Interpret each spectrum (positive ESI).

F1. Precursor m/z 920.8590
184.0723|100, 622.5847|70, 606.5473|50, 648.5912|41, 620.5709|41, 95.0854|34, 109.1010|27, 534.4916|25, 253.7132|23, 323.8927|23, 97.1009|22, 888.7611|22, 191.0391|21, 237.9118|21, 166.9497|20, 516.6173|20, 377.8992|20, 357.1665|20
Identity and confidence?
Fragments with one fitting formula: 109.1010 C8H13+, 97.1009 C7H13+, 95.0854 C7H11+. No formula scored well. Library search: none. It comes off at 72.5 min.

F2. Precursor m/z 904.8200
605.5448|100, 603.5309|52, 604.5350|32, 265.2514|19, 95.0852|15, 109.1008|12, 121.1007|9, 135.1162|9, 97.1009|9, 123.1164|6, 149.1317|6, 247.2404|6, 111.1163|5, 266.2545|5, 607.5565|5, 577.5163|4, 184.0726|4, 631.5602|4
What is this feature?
Fragments with one fitting formula: 149.1317 C11H17+, 135.1162 C10H15+, 123.1164 C9H15+, 121.1007 C9H13+, 111.1163 C8H15+, 109.1008 C8H13+, 97.1009 C7H13+, 95.0852 C7H11+. No formula scored well. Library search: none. It comes off at 73.5 min.

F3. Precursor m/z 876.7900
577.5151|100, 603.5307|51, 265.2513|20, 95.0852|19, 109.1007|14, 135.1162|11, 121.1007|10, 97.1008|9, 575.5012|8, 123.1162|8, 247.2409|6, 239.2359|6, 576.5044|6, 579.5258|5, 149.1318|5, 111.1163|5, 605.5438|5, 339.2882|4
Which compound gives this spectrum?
Fragments with one fitting formula: 149.1318 C11H17+, 135.1162 C10H15+, 123.1162 C9H15+, 121.1007 C9H13+, 109.1007 C8H13+, 97.1008 C7H13+, 95.0852 C7H11+. No formula scored well. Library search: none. It comes off at 72.8 min.

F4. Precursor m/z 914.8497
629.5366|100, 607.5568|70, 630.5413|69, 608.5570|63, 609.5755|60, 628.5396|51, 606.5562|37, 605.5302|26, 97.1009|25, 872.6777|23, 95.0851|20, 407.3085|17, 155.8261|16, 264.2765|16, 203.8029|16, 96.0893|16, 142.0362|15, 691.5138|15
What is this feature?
Best ion formula, uncertain: C59H112NO5+. A better scan would help confirm this. Estimated probability 0.70. It comes off at 72.2 min.
Fragment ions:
  95.0851: C7H11+
  97.1009: C7H13+
  608.5570: C38H74NO4+
  628.5396: C41H72O4+•
  629.5366: C40H71NO4+•
  630.5413: C40H72NO4+

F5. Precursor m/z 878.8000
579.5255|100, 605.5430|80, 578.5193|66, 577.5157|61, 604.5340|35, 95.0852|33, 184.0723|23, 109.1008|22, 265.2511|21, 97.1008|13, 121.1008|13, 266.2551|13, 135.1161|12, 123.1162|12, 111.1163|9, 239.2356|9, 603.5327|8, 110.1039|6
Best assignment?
Best ion formula, uncertain: C55H106NO6+. What was isolated is the M+2 isotope of that ion. It comes off at 73.5 min.

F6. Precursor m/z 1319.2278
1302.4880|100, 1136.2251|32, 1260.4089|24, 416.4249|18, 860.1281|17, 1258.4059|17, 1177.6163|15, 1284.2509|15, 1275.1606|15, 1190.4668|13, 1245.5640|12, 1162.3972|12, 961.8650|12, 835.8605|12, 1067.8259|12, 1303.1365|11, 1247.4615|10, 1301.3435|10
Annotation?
Best ion formula, uncertain: C90H160NO4+. This ion alone may not settle the call. It comes off at 72.7 min.

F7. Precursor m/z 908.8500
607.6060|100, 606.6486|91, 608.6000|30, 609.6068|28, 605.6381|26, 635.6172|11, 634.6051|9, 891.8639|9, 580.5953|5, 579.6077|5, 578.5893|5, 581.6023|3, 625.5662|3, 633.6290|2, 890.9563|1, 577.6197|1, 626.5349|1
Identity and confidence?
Best ion formula, uncertain: C57H112NO6+. What was isolated is the M+2 isotope of that ion. It comes off at 72.0 min.

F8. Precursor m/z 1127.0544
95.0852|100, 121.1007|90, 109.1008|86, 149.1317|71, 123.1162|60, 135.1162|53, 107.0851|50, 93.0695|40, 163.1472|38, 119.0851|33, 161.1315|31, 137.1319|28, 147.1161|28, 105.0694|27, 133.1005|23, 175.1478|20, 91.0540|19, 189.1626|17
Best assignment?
Best ion formula, uncertain: C80H136NO+. Estimated probability 0.62. It comes off at 73.2 min.
Structure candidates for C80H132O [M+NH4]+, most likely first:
  Dolichol-16, CC(C)=CCCC(C)=CCCC(C)=CCCC(C)=CCCC(C)=CCCC(C)=CCCC(C)=CCCC(C)=CCCC(C)=CCCC(C)=CCCC(C)=CCCC(C)=CCCC(C)=CCCC(C)=CCCC(C)=CCCC(C)CCO 0.29
  other 0.71
Fragment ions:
  91.0540: C7H7+
  93.0695: C7H9+
  95.0852: C7H11+
  105.0694: C8H9+
  107.0851: C8H11+
  109.1008: C8H13+
  119.0851: C9H11+
  121.1007: C9H13+
  123.1162: C9H15+
  133.1005: C10H13+
  135.1162: C10H15+
  137.1319: C10H17+
  147.1161: C11H15+
  149.1317: C11H17+
  161.1315: C12H17+
  163.1472: C12H19+
  175.1478: C13H19+
  189.1626: C14H21+

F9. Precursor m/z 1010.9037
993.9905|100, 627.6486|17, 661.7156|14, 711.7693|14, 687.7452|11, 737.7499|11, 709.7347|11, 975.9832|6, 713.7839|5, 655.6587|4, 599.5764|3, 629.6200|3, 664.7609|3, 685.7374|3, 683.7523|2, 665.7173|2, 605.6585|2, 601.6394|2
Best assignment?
Best ion formula, uncertain: C65H120NO6+. Some main peaks are unassigned, so the spectrum may be mixed. It comes off at 72.4 min.

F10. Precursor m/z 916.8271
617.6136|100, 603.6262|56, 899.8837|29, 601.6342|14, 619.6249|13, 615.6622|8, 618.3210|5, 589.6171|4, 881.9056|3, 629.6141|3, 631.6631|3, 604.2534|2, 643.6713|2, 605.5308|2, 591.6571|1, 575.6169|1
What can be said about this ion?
Best ion formula, uncertain: C58H110NO6+. It comes off at 71.2 min.

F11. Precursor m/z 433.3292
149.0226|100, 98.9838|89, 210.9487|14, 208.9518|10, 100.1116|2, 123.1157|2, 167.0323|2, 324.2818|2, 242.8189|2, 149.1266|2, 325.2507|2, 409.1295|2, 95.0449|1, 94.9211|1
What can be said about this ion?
Best ion formula, uncertain: C27H45O4+. Some main peaks are unassigned, so the spectrum may be mixed. It comes off at 72.9 min.

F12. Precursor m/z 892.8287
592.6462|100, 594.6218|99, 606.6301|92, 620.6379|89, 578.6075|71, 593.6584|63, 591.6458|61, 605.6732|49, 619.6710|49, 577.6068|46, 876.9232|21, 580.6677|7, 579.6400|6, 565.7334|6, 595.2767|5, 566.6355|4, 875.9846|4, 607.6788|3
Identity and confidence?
Best ion formula, uncertain: C56H110NO6+. It comes off at 71.7 min.

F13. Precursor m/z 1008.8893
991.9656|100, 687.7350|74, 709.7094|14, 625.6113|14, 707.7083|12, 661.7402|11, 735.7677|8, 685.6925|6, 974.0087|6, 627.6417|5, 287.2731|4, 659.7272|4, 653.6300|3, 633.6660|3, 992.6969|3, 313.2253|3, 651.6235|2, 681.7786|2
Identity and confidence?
Best ion formula, uncertain: C65H118NO6+. It comes off at 72.1 min.

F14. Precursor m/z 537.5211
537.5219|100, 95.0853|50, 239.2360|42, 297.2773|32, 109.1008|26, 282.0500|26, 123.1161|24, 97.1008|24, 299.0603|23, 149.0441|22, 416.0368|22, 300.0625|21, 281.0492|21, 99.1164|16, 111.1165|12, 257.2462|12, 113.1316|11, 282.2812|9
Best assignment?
Fragments with one fitting formula: 123.1161 C9H15+, 113.1316 C8H17+, 111.1165 C8H15+, 109.1008 C8H13+, 99.1164 C7H15+, 97.1008 C7H13+, 95.0853 C7H11+. No formula scored well. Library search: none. It comes off at 71.9 min.

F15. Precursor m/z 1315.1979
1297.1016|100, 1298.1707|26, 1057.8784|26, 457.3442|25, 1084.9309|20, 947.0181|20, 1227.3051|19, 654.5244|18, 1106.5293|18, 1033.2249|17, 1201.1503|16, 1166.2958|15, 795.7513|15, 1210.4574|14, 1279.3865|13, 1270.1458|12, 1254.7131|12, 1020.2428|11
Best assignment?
Best ion formula, uncertain: C90H156NO4+. This ion alone may not settle the call. Some main peaks are unassigned, so the spectrum may be mixed. It comes off at 71.9 min.

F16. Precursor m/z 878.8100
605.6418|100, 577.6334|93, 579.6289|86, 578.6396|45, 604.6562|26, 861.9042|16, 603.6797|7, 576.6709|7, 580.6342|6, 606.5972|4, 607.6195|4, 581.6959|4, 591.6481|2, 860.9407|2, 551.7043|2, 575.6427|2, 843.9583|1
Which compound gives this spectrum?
The ion is C55H108NO6+. Likely class: Glycerolipids. A better scan would help confirm this. Estimated probability 0.98. It comes off at 71.2 min.
Fragment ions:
  603.6797: C43H87+

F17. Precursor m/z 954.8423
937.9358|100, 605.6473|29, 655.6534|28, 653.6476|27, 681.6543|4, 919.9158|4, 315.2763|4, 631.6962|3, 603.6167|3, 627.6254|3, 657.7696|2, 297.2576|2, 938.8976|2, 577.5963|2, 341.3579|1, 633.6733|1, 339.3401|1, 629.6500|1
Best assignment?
Best ion formula, uncertain: C61H112NO6+. A better scan would help confirm this. Some main peaks are unassigned, so the spectrum may be mixed. It comes off at 71.2 min.

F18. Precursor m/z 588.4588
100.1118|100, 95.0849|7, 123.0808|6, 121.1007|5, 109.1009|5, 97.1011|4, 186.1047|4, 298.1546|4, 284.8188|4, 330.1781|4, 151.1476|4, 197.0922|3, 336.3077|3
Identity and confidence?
Best ion formula, uncertain: C36H62NO5+. A better scan would help confirm this. Estimated probability 0.78. It comes off at 73.6 min.
Fragment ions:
  95.0849: C7H11+
  100.1118: C6H14N+
  109.1009: C8H13+
  121.1007: C9H13+
  123.0808: C8H11O+

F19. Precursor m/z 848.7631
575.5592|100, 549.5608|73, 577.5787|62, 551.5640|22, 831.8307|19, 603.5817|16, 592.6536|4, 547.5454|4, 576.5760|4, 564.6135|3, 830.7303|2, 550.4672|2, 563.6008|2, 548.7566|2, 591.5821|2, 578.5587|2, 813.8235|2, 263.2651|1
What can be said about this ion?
The ion is C53H102NO6+. Likely class: Glycerolipids. A better scan would help confirm this. Estimated probability 0.98. It comes off at 72.6 min.

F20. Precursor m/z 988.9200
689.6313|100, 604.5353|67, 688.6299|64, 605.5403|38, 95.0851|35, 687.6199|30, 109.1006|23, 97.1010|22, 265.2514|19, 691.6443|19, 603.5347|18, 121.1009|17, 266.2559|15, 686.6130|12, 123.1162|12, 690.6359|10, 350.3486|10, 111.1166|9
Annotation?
Best ion formula, uncertain: C63H122NO6+. A better scan would help confirm this. Estimated probability 0.75. It comes off at 72.8 min.
Fragment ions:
  95.0851: C7H11+
  97.1010: C7H13+
  109.1006: C8H13+
  111.1166: C8H15+
  121.1009: C9H13+
  123.1162: C9H15+
  265.2514: C18H33O+
  603.5347: C39H71O4+
  689.6313: C44H83NO4+•

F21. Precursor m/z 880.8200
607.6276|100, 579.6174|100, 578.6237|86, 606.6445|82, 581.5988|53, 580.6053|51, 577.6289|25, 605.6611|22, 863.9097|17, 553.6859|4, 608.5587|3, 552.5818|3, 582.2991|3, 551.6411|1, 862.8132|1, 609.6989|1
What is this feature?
Best ion formula, uncertain: C55H108NO6+. What was isolated is the M+2 isotope of that ion. It comes off at 71.3 min.

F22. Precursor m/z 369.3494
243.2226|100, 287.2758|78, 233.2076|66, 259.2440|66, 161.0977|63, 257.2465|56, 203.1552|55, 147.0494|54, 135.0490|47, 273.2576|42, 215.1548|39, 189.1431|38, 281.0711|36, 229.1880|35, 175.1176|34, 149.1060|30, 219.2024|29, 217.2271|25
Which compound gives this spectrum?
The ion is C27H45+. A better scan would help confirm this. Some main peaks are unassigned, so the spectrum may be mixed. It comes off at 71.0 min.

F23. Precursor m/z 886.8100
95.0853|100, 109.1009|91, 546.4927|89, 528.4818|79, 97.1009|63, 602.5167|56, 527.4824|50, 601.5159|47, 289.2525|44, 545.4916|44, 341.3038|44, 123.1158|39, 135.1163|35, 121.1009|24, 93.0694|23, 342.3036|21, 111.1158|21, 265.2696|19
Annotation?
Best ion formula, uncertain: C57H106NO5+. What was isolated is the M+2 isotope of that ion. Estimated probability 0.62. It comes off at 71.1 min.

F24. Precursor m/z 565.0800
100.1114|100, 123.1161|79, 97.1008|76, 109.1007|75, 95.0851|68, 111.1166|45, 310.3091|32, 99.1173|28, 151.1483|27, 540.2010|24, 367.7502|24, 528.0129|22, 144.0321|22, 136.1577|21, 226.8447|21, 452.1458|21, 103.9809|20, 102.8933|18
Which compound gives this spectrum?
[M+H]+ of C16H26N2O16P2; a weak lead is dTDP-D-glucose, Cc1cn(C2CC(O)C(COP(=O)(O)OP(=O)(O)OC3OC(CO)C(O)C(O)C3O)O2)c(=O)[nH]c1=O or something close to it. A better scan would help confirm this. Estimated probability 0.54. It comes off at 73.3 min.
Structure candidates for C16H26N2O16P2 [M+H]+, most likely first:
  dTDP-D-glucose, Cc1cn(C2CC(O)C(COP(=O)(O)OP(=O)(O)OC3OC(CO)C(O)C(O)C3O)O2)c(=O)[nH]c1=O 0.54
  other 0.46
Fragment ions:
  95.0851: C7H11+
  97.1008: C7H13+
  99.1173: C7H15+
  100.1114: C6H14N+
  109.1007: C8H13+
  111.1166: C8H15+
  123.1161: C9H15+
  151.1483: C11H19+

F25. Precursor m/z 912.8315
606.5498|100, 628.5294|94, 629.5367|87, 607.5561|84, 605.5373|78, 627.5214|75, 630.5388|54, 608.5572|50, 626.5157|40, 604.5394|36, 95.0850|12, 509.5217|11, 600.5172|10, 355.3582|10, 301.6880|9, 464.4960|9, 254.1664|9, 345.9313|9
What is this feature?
Best ion formula, uncertain: C59H110NO5+. A better scan would help confirm this. Estimated probability 0.78. It comes off at 71.6 min.
Fragment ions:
  95.0850: C7H11+
  604.5394: C39H72O4+•
  605.5373: C38H71NO4+•
  608.5572: C38H74NO4+
  627.5214: C40H69NO4+•
  628.5294: C40H70NO4+
  629.5367: C40H71NO4+•

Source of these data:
Species: Mus musculus
Acquired on: LTQ Orbitrap Velos
Time: 4 days
Material: lung
Method: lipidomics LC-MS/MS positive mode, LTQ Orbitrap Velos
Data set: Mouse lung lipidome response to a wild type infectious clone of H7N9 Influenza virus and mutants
